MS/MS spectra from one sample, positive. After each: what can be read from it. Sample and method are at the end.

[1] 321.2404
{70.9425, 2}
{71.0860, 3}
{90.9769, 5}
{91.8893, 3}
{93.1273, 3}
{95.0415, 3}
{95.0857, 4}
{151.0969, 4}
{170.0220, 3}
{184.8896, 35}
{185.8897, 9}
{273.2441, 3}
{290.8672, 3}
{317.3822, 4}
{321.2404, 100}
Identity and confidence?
Ion formula C18H34NaO3+; adduct and structure open. Another ion of the same compound would help confirm this. RT = 365 s

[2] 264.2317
{59.0610, 3}
{69.0703, 6} = C5H9+
{78.9564, 4}
{81.0701, 8} = C6H9+
{86.0966, 12} = C5H12N+
{90.9768, 4}
{95.0857, 9} = C7H11+
{97.1014, 4} = C7H13+
{99.0803, 4} = C6H11O+
{111.0441, 4}
{112.0758, 9} = C6H10NO+
{128.9539, 19}
{133.8296, 4}
{135.1172, 6} = C10H15+
{193.8767, 4}
{203.9921, 4}
{264.2324, 100} = precursor
What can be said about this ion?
Ion formula probably C17H30NO+. This scan alone may not settle the call. Estimated probability 0.89. RT = 367 s

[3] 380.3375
{57.0704, 3}
{89.0599, 85}
{90.0631, 3}
{90.9766, 3}
{91.8896, 3}
{107.0705, 7} = C4H11O3+
{133.0863, 47}
{134.0897, 4}
{151.0967, 9} = C6H15O4+
{177.1126, 7}
{195.1234, 100} = C8H19O5+
{196.1266, 10}
{339.2207, 6}
Identity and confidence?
Tentatively 3,6,9,12-Tetraoxatetracosan-1-ol, CCCCCCCCCCCCOCCOCCOCCOCCO or a related isomer (C20H42O5, [M+NH4]+). Estimated probability 0.69. RT = 359 s.
Candidates for C20H42O5 [M+NH4]+, with the chance of each: 3,6,9,12-Tetraoxatetracosan-1-ol, CCCCCCCCCCCCOCCOCCOCCOCCO: 69%; 2-[2-[2-(2-dodecan-2-yloxyethoxy)ethoxy]ethoxy]ethanol, CCCCCCCCCCC(C)OCCOCCOCCOCCO: 9%; 2-[2-[2-(2-dodecan-3-yloxyethoxy)ethoxy]ethoxy]ethanol, CCCCCCCCCC(CC)OCCOCCOCCOCCO: 6%; something else: 16%

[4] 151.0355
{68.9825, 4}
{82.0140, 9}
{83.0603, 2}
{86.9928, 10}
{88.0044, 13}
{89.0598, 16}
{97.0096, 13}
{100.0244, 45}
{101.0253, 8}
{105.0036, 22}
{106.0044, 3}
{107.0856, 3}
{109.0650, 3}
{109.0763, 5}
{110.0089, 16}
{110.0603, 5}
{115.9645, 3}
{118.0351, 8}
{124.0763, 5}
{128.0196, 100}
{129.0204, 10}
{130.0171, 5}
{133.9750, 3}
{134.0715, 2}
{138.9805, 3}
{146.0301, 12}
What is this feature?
Reads as magnesium adduct ion (MgC5H7N2O2+). Estimated probability 0.79. RT = 361 s

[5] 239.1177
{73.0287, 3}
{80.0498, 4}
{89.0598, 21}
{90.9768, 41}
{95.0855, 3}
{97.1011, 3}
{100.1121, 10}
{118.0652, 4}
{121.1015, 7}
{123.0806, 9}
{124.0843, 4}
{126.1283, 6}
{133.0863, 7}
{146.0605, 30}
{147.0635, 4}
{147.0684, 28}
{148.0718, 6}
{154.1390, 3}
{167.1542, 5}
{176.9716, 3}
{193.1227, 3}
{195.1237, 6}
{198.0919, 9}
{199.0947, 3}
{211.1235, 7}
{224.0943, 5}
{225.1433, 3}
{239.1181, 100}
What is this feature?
Ion formula probably C15H15N2O+. This spectrum alone may not be enough to confirm it. RT = 370 s

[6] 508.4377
{56.9630, 2}
{90.9768, 6}
{91.8883, 11}
{133.9052, 2}
{165.0914, 100} = C10H13O2+
{166.0944, 12}
{168.8174, 3}
{179.9214, 3}
{196.2402, 2}
{199.9015, 2}
{205.1229, 4} = C13H17O2+
{208.0478, 3}
{226.9515, 3}
{286.3029, 3}
{362.7891, 3}
{427.3578, 9} = C29H47O2+ (loss of C2H11NO2)
Annotation?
Ion formula C31H58NO4+; adduct and structure open. This scan alone may not settle the call. Estimated probability 0.92. RT = 359 s

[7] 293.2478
{67.0546, 48} = C5H7+
{69.0702, 7} = C5H9+
{79.0544, 5} = C6H7+
{80.9481, 6}
{81.0701, 76} = C6H9+
{90.9767, 100}
{93.0699, 7} = C7H9+
{95.0856, 67} = C7H11+
{96.0890, 6}
{109.1014, 49} = C8H13+
{119.0859, 6} = C9H11+
{121.1015, 8} = C9H13+
{123.1171, 28} = C9H15+
{131.0860, 6} = C10H11+
{133.1016, 7} = C10H13+
{135.1172, 8} = C10H15+
{137.0965, 5} = C9H13O+
{137.1329, 14} = C10H17+
{147.1171, 6} = C11H15+
{158.9644, 39}
{159.1172, 6} = C12H15+
{173.1330, 7}
{184.8895, 10}
{187.1484, 5}
{226.9515, 7}
{243.2110, 7} = C18H27+ (loss of CH6O2)
{261.2218, 9} = C18H29O+ (loss of CH4O)
{293.2478, 25} = precursor
What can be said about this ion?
Ion formula C19H33O2+; adduct and structure open. Estimated probability 1.00. RT = 365 s

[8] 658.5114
{67.1000, 5}
{87.0442, 10} = C4H7O2+
{89.0598, 100} = C4H9O2+
{133.0864, 61} = C6H13O3+
{136.1479, 6}
{149.8842, 6}
{177.1123, 11} = C8H17O4+
{479.7129, 8}
{504.5054, 7}
{529.7837, 7}
Identity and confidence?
Ion C33H72NO11+, likely [M+NH4]+ of C33H68O11; structure open. Likely class: Organooxygen compounds. Estimated probability 0.77. RT = 369 s.
Candidates for C33H68O11 [M+NH4]+, with the chance of each: C13-Alcohol-10-ethoxylate, CCCCCCCCCCCCCOCCOCCOCCOCCOCCOCCOCCOCCOCCOCCO: 23%; CCCCCCCCCCCC(C)OCCOCCOCCOCCOCCOCCOCCOCCOCCOCCO: 20%; CC(C)CCCCCCCCCCOCCOCCOCCOCCOCCOCCOCCOCCOCCOCCO: 5%; something else: 52%

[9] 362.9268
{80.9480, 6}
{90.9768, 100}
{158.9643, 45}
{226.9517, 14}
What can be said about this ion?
Reads as inorganic or metal-containing ion. Estimated probability 0.80. RT = 372 s

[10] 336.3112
{57.0704, 3}
{80.9481, 3}
{89.0598, 71}
{90.0631, 3}
{90.9766, 4}
{91.8876, 4}
{91.8907, 5}
{107.0706, 4}
{133.0863, 12}
{151.0968, 100} = C6H15O4+
{152.1001, 7}
Which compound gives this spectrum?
Likely Triethylene Glycol Monododecyl Ether, CCCCCCCCCCCCOCCOCCOCCO or a close isomer (C18H38O4, [M+NH4]+). Estimated probability 0.78. RT = 359 s.
Candidates for C18H38O4 [M+NH4]+, with the chance of each: Triethylene Glycol Monododecyl Ether, CCCCCCCCCCCCOCCOCCOCCO: 78%; 2-[2-(2-dodecan-2-yloxyethoxy)ethoxy]ethanol, CCCCCCCCCCC(C)OCCOCCOCCO: 5%; 2-[2-(2-dodecan-3-yloxyethoxy)ethoxy]ethanol, CCCCCCCCCC(CC)OCCOCCOCCO: 4%; something else: 13%

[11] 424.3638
{57.0704, 3}
{89.0599, 100}
{133.0864, 55}
{134.0898, 4}
{151.0968, 5} = C6H15O4+
{165.0914, 3}
{177.1125, 10}
{195.1237, 5} = C8H19O5+
{239.1492, 70} = C10H23O6+
{240.1526, 9}
{339.2208, 3}
Which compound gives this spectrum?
Likely Laureth-5, CCCCCCCCCCCCOCCOCCOCCOCCOCCO or a close isomer (C22H46O6, [M+NH4]+). Estimated probability 0.78. RT = 357 s.
Candidates for C22H46O6 [M+NH4]+, with the chance of each: Laureth-5, CCCCCCCCCCCCOCCOCCOCCOCCOCCO: 49%; CCCCCCCCCCC(C)OCCOCCOCCOCCOCCO: 17%; CCCCCCCCCC(CC)OCCOCCOCCOCCOCCO: 9%; CCCCCCCC(CCCC)OCCOCCOCCOCCOCCO: 4%; something else: 21%

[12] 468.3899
{71.0860, 2}
{87.0442, 2}
{89.0598, 100}
{90.0631, 6}
{97.1014, 2}
{98.9843, 9}
{107.0704, 3}
{133.0863, 65}
{134.0898, 4}
{151.0971, 2}
{155.0106, 24}
{173.0214, 3}
{177.1126, 11}
{195.1232, 3}
{229.0473, 3}
{239.1496, 4}
{283.1754, 47} = C12H27O7+
{284.1790, 6}
Best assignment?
Ion C24H54NO7+, likely [M+NH4]+ of C24H50O7; structure open. Estimated probability 0.83. RT = 357 s.
Candidates for C24H50O7 [M+NH4]+, with the chance of each: Hexaethylene glycol monododecyl ether, CCCCCCCCCCCCOCCOCCOCCOCCOCCOCCO: 16%; CCCCCCCC(CCCC)OCCOCCOCCOCCOCCOCCO: 6%; CCCCCCCCCCC(C)OCCOCCOCCOCCOCCOCCO (in silico): 5%; something else: 73%

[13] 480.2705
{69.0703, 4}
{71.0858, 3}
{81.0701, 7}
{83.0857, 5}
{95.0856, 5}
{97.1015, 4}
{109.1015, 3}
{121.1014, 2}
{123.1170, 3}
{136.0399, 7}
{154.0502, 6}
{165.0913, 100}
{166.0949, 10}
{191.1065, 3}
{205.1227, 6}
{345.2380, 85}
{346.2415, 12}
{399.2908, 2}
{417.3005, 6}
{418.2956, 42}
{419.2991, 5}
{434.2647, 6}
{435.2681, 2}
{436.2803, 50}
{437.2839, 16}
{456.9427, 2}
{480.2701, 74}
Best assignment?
Precursor loses CO2 to 436.2803. By mass alone: 154.0502 C7H8NO3+, 81.0701 C6H9+. Ranked ion formulas (unconfirmed): C24H38N3O7+, score 0.45. RT = 357 s

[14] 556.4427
{81.9704, 2}
{86.0572, 2}
{87.0443, 3}
{89.0599, 100} = C4H9O2+
{90.0631, 3}
{90.9767, 4}
{91.8890, 3}
{133.0864, 60} = C6H13O3+
{134.0896, 6}
{177.1128, 13} = C8H17O4+
{290.9456, 2}
{301.8647, 2}
{304.0863, 2}
{336.4177, 3}
{371.2276, 13} = C16H35O9+
{400.9211, 2}
{492.6911, 3}
What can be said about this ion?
Likely Octaethylene glycol monododecyl ether, CCCCCCCCCCCCOCCOCCOCCOCCOCCOCCOCCOCCO or a close isomer (C28H58O9, [M+NH4]+). Likely class: Organooxygen compounds. Estimated probability 0.73. RT = 353 s.
Candidates for C28H58O9 [M+NH4]+, with the chance of each: Octaethylene glycol monododecyl ether, CCCCCCCCCCCCOCCOCCOCCOCCOCCOCCOCCOCCO: 73%; something else: 27%

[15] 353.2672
{55.0548, 4} = C4H7+
{57.0704, 3} = C4H9+
{60.9651, 3}
{67.0546, 6} = C5H7+
{67.8995, 3}
{69.0702, 3} = C5H9+
{81.0701, 13} = C6H9+
{85.1014, 2} = C6H13+
{91.8887, 4}
{93.0699, 5} = C7H9+
{95.0857, 17} = C7H11+
{97.0649, 3} = C6H9O+
{107.0858, 7} = C8H11+
{109.1014, 10} = C8H13+
{111.0810, 3} = C7H11O+
{113.9064, 3}
{119.0860, 4} = C9H11+
{121.1014, 12} = C9H13+
{123.1173, 4} = C9H15+
{135.1172, 9} = C10H15+
{145.1016, 5} = C11H13+
{149.1328, 5} = C11H17+
{159.1170, 6} = C12H15+
{173.1328, 6} = C13H17+
{209.0786, 3}
{261.2220, 15} = C18H29O+ (loss of CH9NaO3)
{335.2574, 5} = C19H36NaO3+ (loss of H2O)
{353.2667, 100} = precursor
What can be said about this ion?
Ion C19H38NaO4+, likely [M+Na]+ of C19H38O4; structure open. Another ion of the same compound would help confirm this. Estimated probability 0.82. RT = 355 s

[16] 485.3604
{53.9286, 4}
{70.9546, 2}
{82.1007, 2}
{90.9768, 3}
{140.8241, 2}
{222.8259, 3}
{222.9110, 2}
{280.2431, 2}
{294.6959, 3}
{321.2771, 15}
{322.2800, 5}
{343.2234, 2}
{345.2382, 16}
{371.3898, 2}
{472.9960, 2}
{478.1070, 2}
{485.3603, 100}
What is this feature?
Ion formula probably C29H50NaO4+. Another ion of the same compound would help confirm this. RT = 359 s

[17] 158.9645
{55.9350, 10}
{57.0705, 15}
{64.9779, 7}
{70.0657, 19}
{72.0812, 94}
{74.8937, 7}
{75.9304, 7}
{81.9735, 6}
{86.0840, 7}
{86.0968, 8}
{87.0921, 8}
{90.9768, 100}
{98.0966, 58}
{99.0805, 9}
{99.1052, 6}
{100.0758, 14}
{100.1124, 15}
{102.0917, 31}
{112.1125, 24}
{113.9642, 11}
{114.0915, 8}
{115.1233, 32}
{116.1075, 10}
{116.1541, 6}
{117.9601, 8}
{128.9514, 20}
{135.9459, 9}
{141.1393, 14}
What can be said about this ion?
Not annotated. RT = 354 s

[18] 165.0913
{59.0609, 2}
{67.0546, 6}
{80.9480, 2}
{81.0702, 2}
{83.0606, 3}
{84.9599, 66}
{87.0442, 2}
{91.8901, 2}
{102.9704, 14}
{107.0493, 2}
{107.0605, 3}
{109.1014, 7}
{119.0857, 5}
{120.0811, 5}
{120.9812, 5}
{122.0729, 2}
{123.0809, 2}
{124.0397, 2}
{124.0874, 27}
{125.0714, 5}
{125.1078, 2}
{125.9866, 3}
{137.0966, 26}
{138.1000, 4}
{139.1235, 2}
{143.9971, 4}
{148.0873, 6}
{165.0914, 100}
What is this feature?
Ion C10H13O2+, likely [M+H]+ of C10H12O2; structure open. RT = 361 s

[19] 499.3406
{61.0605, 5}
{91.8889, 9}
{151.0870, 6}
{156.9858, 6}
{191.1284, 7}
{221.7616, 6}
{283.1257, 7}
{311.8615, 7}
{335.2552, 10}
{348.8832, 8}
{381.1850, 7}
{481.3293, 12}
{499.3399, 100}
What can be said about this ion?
Ion formula probably C29H48NaO5+. This scan alone may not settle the call. RT = 354 s

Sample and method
Source: Homo sapiens
Mass spectrometer: Q Exactive
Preparation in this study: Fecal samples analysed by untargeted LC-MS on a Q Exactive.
Material: feces
Clinical group: inflammatory bowel disease
Study: IBD Stool Samples Metabolomics
